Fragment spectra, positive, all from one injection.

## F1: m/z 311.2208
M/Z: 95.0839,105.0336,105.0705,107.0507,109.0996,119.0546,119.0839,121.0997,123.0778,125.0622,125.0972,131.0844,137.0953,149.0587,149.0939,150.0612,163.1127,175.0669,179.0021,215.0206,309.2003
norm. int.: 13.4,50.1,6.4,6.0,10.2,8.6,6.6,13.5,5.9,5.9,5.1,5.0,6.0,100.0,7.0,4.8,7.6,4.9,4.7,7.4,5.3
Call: Likely formula C18H30O4 ([M+H]+, ion C18H31O4+). Eluted at 327 s.
Fragment ions: 163.1127: C11H15O+ (loss of C7H16O3) | 149.0587: C9H9O2+ (loss of C9H22O2) | 137.0953: C9H13O+ (loss of C9H18O3) | 131.0844: C10H11+ (loss of C8H20O4) | 125.0972: C8H13O+ (loss of C10H18O3) | 121.0997: C9H13+ (loss of C9H18O4) | 119.0839: C9H11+ (loss of C9H20O4) | 109.0996: C8H13+ | 107.0507: C7H7O+ | 105.0705: C8H9+ | 105.0336: C7H5O+ | 95.0839: C7H11+

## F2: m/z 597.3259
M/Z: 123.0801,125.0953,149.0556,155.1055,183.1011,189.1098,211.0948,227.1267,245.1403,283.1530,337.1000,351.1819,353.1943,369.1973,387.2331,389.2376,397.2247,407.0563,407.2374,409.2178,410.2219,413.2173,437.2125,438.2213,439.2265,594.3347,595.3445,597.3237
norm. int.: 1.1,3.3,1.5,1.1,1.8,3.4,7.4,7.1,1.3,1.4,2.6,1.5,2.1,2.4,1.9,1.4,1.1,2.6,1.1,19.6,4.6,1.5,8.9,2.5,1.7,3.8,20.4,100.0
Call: The ion is C29H50NaO11+. Class: Glycerolipids. Eluted at 342 s.
Fragment ions: 597.3237: precursor | 439.2265: C21H36NaO8+ (loss of C8H14O3) | 437.2125: C21H34NaO8+ (loss of C8H16O3) | 409.2178: C20H34NaO7+ (loss of C9H16O4) | 407.2374: C21H36NaO6+ (loss of C8H14O5) | 387.2331: C18H36NaO7+ | 245.1403: C12H21O5+

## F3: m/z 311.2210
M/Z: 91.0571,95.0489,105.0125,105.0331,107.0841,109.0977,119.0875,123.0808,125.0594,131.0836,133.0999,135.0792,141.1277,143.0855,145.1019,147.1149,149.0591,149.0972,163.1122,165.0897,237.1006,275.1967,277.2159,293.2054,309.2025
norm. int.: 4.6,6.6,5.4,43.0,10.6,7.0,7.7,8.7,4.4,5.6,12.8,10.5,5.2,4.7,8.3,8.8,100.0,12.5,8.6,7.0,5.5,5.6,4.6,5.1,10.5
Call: Tentative composition C18H31O4+. Eluted at 310 s.
Fragment ions: 165.0897: C10H13O2+ (loss of C8H18O2) | 163.1122: C11H15O+ (loss of C7H16O3) | 149.0972: C10H13O+ (loss of C8H18O3) | 149.0591: C9H9O2+ (loss of C9H22O2) | 145.1019: C11H13+ (loss of C7H18O4) | 143.0855: C11H11+ (loss of C7H20O4) | 141.1277: C9H17O+ (loss of C9H14O3) | 135.0792: C9H11O+ (loss of C9H20O3) | 133.0999: C10H13+ (loss of C8H18O4) | 125.0594: C7H9O2+ (loss of C11H22O2) | 123.0808: C8H11O+ (loss of C10H20O3) | 119.0875: C9H11+ (loss of C9H20O4) | 107.0841: C8H11+ | 105.0331: C7H5O+ | 95.0489: C6H7O+

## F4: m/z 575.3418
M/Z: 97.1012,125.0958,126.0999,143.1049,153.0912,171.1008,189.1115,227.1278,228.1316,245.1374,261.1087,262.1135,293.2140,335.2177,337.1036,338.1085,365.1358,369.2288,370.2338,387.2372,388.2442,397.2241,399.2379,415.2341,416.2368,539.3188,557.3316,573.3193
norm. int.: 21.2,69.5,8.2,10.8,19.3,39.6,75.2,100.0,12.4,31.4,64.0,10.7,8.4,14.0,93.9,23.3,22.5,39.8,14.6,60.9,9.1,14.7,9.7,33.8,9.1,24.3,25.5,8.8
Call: Tentative composition C29H51O11+. Eluted at 343 s.
Fragment ions: 557.3316: C29H49O10+ (loss of H2O) | 539.3188: C29H47O9+ (loss of 2 H2O) | 415.2341: C21H35O8+ (loss of C8H16O3) | 399.2379: C21H35O7+ (loss of C8H16O4) | 397.2241: C21H33O7+ (loss of C8H18O4) | 387.2372: C20H35O7+ (loss of C9H16O4) | 369.2288: C20H33O6+ | 293.2140: C18H29O3+ | 245.1374: C12H21O5+ | 227.1278: C12H19O4+ | 189.1115: C9H17O4+ | 171.1008: C9H15O3+ | 153.0912: C9H13O2+ | 125.0958: C8H13O+ | 97.1012: C7H13+

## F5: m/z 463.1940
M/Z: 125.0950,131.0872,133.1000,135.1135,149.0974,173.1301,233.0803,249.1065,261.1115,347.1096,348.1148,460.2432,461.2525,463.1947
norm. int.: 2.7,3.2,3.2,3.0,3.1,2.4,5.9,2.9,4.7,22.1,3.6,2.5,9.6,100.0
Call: Tentative composition C22H32NaO9+. Eluted at 320 s.
Fragment ions: 463.1947: precursor | 347.1096: C16H20NaO7+ (loss of C6H12O2) | 149.0974: C10H13O+ | 131.0872: C10H11+

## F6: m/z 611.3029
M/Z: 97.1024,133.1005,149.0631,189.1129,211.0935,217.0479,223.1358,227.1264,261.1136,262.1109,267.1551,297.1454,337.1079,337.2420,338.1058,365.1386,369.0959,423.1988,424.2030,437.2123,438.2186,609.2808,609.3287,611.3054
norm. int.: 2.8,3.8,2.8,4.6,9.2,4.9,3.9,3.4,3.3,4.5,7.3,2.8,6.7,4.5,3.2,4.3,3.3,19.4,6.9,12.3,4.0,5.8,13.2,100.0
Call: Tentative composition C29H48NaO12+. Eluted at 339 s.
Fragment ions: 611.3054: precursor | 437.2123: C21H34NaO8+ (loss of C8H14O4) | 365.1386: C13H26NaO10+ | 337.1079: C11H22NaO10+ | 297.1454: C17H22NaO3+ | 267.1551: C13H24NaO4+ | 261.1136: C15H17O4+ | 223.1358: C13H19O3+ | 211.0935: C9H16NaO4+ | 189.1129: C9H17O4+ | 97.1024: C7H13+

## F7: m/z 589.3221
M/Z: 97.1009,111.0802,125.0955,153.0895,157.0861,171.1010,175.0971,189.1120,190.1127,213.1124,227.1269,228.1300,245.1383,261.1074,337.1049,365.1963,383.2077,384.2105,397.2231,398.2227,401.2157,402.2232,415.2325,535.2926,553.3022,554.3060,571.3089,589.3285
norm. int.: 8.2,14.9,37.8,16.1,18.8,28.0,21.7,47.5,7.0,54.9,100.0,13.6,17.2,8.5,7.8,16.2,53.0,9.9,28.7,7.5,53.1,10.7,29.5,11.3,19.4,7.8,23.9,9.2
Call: Tentative composition C29H49O12+. Eluted at 336 s.
Fragment ions: 589.3285: precursor | 571.3089: C29H47O11+ (loss of H2O) | 553.3022: C29H45O10+ (loss of 2 H2O) | 535.2926: C29H43O9+ (loss of 3 H2O) | 415.2325: C21H35O8+ (loss of C8H14O4) | 401.2157: C20H33O8+ (loss of C9H16O4) | 397.2231: C21H33O7+ (loss of C8H16O5) | 383.2077: C20H31O7+ | 365.1963: C20H29O6+ | 245.1383: C12H21O5+ | 227.1269: C12H19O4+ | 213.1124: C11H17O4+ | 189.1120: C9H17O4+ | 175.0971: C8H15O4+ | 171.1010: C9H15O3+ | 157.0861: C8H13O3+ | 153.0895: C9H13O2+ | 125.0955: C8H13O+ | 111.0802: C7H11O+ | 97.1009: C7H13+

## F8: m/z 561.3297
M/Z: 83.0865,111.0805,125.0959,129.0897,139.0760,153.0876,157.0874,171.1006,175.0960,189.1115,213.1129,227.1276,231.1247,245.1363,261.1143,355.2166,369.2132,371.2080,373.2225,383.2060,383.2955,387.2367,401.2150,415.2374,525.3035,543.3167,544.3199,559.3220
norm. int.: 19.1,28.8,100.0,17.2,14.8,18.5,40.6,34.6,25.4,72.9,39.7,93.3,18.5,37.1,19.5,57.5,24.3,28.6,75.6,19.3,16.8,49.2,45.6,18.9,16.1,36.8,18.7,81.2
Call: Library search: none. Tentative formulas, best first: C34H45N2O5+ (100% of fragment height). Precursor loses H2O to 543.3167. Fragments with one fitting formula: 83.0865 C6H11+. Eluted at 331 s.

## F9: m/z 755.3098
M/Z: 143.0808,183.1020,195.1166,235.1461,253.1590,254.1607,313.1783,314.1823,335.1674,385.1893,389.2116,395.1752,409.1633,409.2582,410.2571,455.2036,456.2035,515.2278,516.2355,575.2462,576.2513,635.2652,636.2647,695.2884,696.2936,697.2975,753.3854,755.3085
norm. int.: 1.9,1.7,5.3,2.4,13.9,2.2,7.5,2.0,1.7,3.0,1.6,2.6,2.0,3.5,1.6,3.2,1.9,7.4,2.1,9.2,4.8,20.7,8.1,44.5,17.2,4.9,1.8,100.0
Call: Tentative composition C34H52NaO17+. Eluted at 330 s.
Fragment ions: 755.3085: precursor | 695.2884: C32H48NaO15+ (loss of C2H4O2) | 575.2462: C28H40NaO11+ (loss of C6H12O6) | 455.2036: C24H32NaO7+

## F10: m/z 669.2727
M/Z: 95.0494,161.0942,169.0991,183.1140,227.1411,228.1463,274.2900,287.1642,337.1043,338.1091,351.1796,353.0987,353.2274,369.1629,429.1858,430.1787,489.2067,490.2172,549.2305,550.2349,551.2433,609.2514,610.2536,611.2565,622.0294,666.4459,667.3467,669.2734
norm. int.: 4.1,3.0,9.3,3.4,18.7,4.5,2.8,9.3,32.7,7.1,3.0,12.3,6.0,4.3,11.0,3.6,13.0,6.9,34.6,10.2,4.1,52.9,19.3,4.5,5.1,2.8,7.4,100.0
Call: Tentative composition C30H46NaO15+. Eluted at 321 s.
Fragment ions: 669.2734: precursor | 609.2514: C28H42NaO13+ (loss of C2H4O2) | 489.2067: C24H34NaO9+ (loss of C6H12O6) | 429.1858: C22H30NaO7+ | 161.0942: C9H14NaO+ | 95.0494: C6H7O+

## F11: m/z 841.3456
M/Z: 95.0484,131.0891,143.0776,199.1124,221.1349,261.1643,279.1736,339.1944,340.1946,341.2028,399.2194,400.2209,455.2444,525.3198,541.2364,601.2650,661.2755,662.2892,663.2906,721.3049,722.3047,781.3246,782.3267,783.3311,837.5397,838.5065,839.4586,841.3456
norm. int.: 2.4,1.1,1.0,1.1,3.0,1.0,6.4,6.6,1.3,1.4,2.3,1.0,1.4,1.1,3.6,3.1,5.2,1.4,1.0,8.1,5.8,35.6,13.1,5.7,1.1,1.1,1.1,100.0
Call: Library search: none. No formula scored well. Precursor loses C2H4O2 to 781.3246, C6H12O6 to 661.2755. Eluted at 341 s.

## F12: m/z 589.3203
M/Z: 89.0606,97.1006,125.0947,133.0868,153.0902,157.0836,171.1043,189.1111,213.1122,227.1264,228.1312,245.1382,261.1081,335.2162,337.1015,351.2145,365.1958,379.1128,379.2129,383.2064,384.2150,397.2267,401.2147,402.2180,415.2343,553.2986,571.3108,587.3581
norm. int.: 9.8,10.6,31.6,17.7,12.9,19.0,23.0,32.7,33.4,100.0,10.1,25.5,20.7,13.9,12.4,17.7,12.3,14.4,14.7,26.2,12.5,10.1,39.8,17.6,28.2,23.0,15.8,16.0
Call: Tentative composition C29H49O12+. Eluted at 340 s.
Fragment ions: 571.3108: C29H47O11+ (loss of H2O) | 553.2986: C29H45O10+ (loss of 2 H2O) | 415.2343: C21H35O8+ (loss of C8H14O4) | 401.2147: C20H33O8+ (loss of C9H16O4) | 397.2267: C21H33O7+ (loss of C8H16O5) | 383.2064: C20H31O7+ | 379.2129: C21H31O6+ | 365.1958: C20H29O6+ | 351.2145: C20H31O5+ | 245.1382: C12H21O5+ | 227.1264: C12H19O4+ | 213.1122: C11H17O4+ | 189.1111: C9H17O4+ | 153.0902: C9H13O2+ | 133.0868: C6H13O3+ | 125.0947: C8H13O+ | 97.1006: C7H13+ | 89.0606: C4H9O2+

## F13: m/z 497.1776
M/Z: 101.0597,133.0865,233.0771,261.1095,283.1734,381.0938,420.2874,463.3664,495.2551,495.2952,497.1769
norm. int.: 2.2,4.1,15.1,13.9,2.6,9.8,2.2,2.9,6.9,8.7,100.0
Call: Likely formula C25H30O9 ([M+Na]+, ion C25H30NaO9+). Class: Benzene and substituted derivatives. A better scan would help confirm this. Eluted at 337 s.
Fragment ions: 497.1769: precursor | 381.0938: C19H18NaO7+ (loss of C6H12O2) | 233.0771: C11H14NaO4+ | 133.0865: C6H13O3+ | 101.0597: C5H9O2+

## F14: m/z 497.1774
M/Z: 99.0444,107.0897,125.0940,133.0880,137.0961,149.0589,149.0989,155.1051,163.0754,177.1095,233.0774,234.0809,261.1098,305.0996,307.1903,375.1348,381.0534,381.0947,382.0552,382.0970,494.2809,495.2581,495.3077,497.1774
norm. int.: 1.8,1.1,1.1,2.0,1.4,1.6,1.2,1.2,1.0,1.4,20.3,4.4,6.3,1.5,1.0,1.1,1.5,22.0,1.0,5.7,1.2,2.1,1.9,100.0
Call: Likely formula C25H30O9 ([M+Na]+, ion C25H30NaO9+). Class: Benzene and substituted derivatives. Eluted at 338 s.
Fragment ions: 497.1774: precursor | 381.0947: C19H18NaO7+ (loss of C6H12O2) | 233.0774: C11H14NaO4+ | 163.0754: C10H11O2+ | 137.0961: C9H13O+ | 133.0880: C6H13O3+ | 125.0940: C6H14NaO+ | 99.0444: C5H7O2+

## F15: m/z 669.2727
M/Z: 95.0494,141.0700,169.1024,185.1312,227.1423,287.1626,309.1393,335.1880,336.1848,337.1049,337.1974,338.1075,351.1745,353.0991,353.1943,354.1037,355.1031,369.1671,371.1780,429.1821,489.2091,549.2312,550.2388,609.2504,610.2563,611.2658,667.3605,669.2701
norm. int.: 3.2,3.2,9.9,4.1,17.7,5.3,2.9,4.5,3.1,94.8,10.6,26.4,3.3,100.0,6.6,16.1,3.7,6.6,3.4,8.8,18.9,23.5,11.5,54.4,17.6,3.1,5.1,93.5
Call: Tentative composition C30H46NaO15+. A better scan would help confirm this. Eluted at 315 s.
Fragment ions: 669.2701: precursor | 609.2504: C28H42NaO13+ (loss of C2H4O2) | 489.2091: C24H34NaO9+ (loss of C6H12O6) | 369.1671: C20H26NaO5+ | 335.1880: C19H27O5+ | 169.1024: C13H13+

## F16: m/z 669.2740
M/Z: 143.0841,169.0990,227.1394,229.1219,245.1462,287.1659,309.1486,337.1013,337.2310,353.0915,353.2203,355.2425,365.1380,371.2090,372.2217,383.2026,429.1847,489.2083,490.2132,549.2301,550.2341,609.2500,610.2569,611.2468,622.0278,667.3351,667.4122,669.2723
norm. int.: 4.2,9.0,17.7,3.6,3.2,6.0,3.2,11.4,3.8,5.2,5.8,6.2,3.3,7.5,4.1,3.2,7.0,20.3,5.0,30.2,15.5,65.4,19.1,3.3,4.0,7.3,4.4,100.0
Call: Likely formula C30H46O15 ([M+Na]+, ion C30H46NaO15+). A better scan would help confirm this. Eluted at 322 s.
Fragment ions: 669.2723: precursor | 609.2500: C28H42NaO13+ (loss of C2H4O2) | 489.2083: C24H34NaO9+ (loss of C6H12O6) | 429.1847: C22H30NaO7+ | 353.2203: C16H33O8+ | 287.1659: C18H23O3+ | 227.1394: C14H20NaO+

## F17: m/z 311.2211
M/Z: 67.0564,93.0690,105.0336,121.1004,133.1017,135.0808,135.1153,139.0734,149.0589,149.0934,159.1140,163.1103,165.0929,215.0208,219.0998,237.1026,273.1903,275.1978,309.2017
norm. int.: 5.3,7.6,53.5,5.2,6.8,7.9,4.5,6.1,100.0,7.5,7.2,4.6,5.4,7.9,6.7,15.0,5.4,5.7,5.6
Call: Tentative composition C18H31O4+. Eluted at 312 s.
Fragment ions: 275.1978: C18H27O2+ (loss of 2 H2O) | 165.0929: C10H13O2+ (loss of C8H18O2) | 163.1103: C11H15O+ (loss of C7H16O3) | 149.0589: C9H9O2+ (loss of C9H22O2) | 135.1153: C10H15+ (loss of C8H16O4) | 135.0808: C9H11O+ (loss of C9H20O3) | 133.1017: C10H13+ (loss of C8H18O4) | 121.1004: C9H13+ (loss of C9H18O4) | 105.0336: C7H5O+ | 93.0690: C7H9+

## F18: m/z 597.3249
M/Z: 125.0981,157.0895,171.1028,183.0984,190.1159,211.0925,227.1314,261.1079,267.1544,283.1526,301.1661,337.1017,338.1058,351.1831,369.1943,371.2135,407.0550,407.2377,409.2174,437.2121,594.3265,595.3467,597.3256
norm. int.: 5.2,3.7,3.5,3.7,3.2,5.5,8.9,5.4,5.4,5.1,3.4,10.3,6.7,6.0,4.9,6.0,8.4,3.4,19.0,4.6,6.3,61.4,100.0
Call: The ion is C29H50NaO11+. A better scan would help confirm this. Eluted at 345 s.

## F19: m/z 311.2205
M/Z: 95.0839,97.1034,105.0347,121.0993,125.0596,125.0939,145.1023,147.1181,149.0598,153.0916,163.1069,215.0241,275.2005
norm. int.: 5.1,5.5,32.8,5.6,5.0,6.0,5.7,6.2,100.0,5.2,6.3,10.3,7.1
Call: Tentative composition C18H31O4+. Eluted at 316 s.
Fragment ions: 275.2005: C18H27O2+ (loss of 2 H2O) | 153.0916: C9H13O2+ (loss of C9H18O2) | 149.0598: C9H9O2+ (loss of C9H22O2) | 147.1181: C11H15+ (loss of C7H16O4) | 145.1023: C11H13+ (loss of C7H18O4) | 125.0596: C7H9O2+ (loss of C11H22O2) | 105.0347: C7H5O+ | 95.0839: C7H11+

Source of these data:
Source: Homo sapiens
Instrument: maXis
Preparation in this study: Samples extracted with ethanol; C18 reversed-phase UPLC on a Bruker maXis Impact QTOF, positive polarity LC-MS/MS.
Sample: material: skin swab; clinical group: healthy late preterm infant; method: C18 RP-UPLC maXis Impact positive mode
